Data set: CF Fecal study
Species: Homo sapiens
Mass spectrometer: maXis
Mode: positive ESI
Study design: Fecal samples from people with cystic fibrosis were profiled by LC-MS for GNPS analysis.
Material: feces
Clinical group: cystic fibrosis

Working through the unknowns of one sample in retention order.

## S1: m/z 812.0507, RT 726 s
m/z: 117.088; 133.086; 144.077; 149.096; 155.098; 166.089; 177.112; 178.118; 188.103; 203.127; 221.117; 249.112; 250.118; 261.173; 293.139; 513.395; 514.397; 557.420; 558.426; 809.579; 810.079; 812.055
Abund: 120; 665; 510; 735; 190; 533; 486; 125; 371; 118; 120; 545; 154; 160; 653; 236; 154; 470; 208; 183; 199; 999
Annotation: Low-mass fragments fit 133.086 C6H13O3+. Possible markers: 133.086 (polyethylene glycol unit).

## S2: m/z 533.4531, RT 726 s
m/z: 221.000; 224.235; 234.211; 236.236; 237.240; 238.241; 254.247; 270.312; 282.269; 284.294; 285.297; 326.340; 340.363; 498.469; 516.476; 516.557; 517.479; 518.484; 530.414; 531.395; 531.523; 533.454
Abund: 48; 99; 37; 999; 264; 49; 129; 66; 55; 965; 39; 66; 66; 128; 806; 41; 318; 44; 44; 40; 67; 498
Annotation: Tentative composition C32H62NaO4+. This ion alone may not settle the call. Some main peaks are unassigned, so the spectrum may be mixed.

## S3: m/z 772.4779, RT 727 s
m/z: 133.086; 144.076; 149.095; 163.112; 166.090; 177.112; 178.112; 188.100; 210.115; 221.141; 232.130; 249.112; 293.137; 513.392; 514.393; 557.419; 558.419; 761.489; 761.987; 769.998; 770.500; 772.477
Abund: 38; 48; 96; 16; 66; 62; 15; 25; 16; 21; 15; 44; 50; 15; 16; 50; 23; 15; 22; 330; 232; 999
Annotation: Low-mass fragments fit 144.076 C5H10N3O2+, 133.086 C6H13O3+.

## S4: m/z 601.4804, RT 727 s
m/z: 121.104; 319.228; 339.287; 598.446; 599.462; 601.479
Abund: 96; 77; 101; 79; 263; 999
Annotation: Tentative composition C36H66NaO5+.

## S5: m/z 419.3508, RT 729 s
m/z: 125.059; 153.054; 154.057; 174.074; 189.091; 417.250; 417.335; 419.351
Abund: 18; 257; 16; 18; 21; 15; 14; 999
label: C7H9O2+; C8H9O3+; -; -; C12H13O2+; -; -; precursor
Annotation: Ion C27H47O3+, likely [M+H]+ of C27H46O3; structure open. Confidence 0.89.
Chance of each structure for C27H46O3 [M+H]+: CCCCCCCCCCCCCCCCCCCCC1=CC(=O)C=C(OC)C1=O (in silico) 8% | COc1c(O)cc(O)cc1CCC(C)CCCC(C)CCCC(C)CCC=C(C)C 4% | other 88%

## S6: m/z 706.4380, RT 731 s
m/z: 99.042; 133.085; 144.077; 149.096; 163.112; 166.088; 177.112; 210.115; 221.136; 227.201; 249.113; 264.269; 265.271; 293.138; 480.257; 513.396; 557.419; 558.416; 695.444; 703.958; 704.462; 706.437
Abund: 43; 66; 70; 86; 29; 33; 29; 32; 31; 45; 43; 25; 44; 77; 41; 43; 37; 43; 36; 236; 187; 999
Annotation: Low-mass fragments fit 163.112 C11H15O+, 149.096 C10H13O+.

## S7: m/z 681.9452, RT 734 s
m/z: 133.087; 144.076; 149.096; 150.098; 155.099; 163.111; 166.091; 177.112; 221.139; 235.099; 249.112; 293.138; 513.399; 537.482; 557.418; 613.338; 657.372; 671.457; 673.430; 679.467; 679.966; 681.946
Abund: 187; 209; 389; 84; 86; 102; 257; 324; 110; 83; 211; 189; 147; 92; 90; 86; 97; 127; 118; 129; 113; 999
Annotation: Low-mass fragments fit 149.096 C10H13O+, 144.076 C5H10N3O2+.

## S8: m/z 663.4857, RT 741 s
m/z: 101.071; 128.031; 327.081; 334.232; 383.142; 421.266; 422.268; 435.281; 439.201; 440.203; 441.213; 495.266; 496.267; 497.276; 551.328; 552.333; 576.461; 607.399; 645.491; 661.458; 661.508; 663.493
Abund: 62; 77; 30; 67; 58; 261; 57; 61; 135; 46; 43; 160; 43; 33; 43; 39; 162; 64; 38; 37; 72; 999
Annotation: Low-mass fragments fit 101.071 C4H9N2O+.

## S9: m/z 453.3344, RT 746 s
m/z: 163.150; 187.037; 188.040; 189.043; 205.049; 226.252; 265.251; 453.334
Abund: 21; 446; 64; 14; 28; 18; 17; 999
label: -; C9H8NaO3+; -; -; -; -; -; precursor
Annotation: Tentative composition C28H46NaO3+. Confidence 0.58.
Chance of each structure for C28H46O3 [M+Na]+: Cc1c(O)cc2c(c1C=O)OC(C)(CCCC(C)CCCC(C)CCCC(C)C)CC2 11% | Cc1cc(O)c(C=O)c2c1OC(C)(CCCC(C)CCCC(C)CCCC(C)C)CC2 10% | CC(=O)c1c(O)ccc2c1OC(C)(CCCC(C)CCCC(C)CCCC(C)C)CC2 6% | CC(=O)c1cc2c(cc1O)OC(C)(CCCC(C)CCCC(C)CCCC(C)C)CC2 4% | other 69%

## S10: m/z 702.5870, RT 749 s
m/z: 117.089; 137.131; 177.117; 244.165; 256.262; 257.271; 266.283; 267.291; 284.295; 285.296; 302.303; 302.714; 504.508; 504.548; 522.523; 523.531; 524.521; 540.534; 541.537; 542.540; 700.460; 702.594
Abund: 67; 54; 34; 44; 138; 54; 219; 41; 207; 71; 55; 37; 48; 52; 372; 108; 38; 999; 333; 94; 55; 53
label: -; -; -; -; C16H34NO+; -; C18H36N+; -; C18H38NO+; -; C18H40NO2+; -; -; C35H70N+; C34H68NO2+; -; -; C34H70NO3+; -; -; -; precursor
Annotation: Tentatively the lipid HexCer 34:0;O2 (C40H79NO8, [M+H]+). Confidence 0.61.

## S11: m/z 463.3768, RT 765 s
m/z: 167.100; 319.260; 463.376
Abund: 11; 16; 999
label: -; C19H36NaO2+; precursor
Annotation: Ion C27H52NaO4+, likely [M+Na]+ of C27H52O4; structure open. This ion alone may not settle the call. Confidence 0.88.

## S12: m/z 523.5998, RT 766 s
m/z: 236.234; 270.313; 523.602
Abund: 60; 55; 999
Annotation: Tentative composition C36H76N+. What was isolated is the M+1 isotope of that ion.

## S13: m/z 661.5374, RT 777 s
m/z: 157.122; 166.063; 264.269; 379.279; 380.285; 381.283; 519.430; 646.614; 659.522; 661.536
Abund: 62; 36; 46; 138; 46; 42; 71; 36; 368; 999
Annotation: Tentative composition C36H73N2O8+.

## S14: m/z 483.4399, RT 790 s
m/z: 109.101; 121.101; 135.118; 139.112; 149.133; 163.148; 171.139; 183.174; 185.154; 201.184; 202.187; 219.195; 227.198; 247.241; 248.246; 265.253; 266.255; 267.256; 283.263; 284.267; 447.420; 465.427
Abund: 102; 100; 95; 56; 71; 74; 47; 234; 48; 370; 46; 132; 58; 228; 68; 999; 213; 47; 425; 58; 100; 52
label: C8H13+; C9H13+; C10H15+; C9H15O+; C11H17+; C12H19+; -; C12H23O+; C11H21O2+; C12H25O2+; -; C12H27O3+; -; C18H31+; -; C18H33O+; -; -; C18H35O2+; -; C30H55O2+ loss of 2 H2O; -
Annotation: [M+H]+ of C30H58O4; a weak lead is 12-dodecanoyloxyoctadecanoic acid, CCCCCCCCCCCC(=O)OC(CCCCCC)CCCCCCCCCCC(=O)O or something close to it. Confidence 0.52.
Chance of each structure for C30H58O4 [M+H]+: FAHFA 30:0, CCCCCCCCCCCC(=O)OC(CCCCCCCCC)CCCCCCCC(=O)O 10% | 12-dodecanoyloxyoctadecanoic acid, CCCCCCCCCCCC(=O)OC(CCCCCC)CCCCCCCCCCC(=O)O 10% | 10-dodecanoyloxyoctadecanoic acid, CCCCCCCCCCCC(=O)OC(CCCCCCCC)CCCCCCCCC(=O)O 4% | other 76%

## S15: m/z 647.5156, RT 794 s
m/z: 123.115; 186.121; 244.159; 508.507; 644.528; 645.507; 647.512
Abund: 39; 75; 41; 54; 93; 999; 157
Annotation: Likely inorganic or metal-containing ion. Confidence 0.65.

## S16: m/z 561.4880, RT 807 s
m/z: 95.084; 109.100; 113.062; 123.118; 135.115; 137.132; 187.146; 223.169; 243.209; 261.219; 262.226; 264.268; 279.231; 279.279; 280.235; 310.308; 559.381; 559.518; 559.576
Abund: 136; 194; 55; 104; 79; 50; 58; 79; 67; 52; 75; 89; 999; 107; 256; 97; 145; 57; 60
label: -; -; -; -; -; C10H17+; -; C14H23O2+; C18H27+; -; -; -; C18H31O2+; -; -; -; -; -; -
Annotation: The ion is C36H65O4+. A better scan would help confirm this. Confidence 0.98.

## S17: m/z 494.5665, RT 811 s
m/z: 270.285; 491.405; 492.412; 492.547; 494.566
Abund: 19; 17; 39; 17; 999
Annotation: Tentative composition C34H72N+.
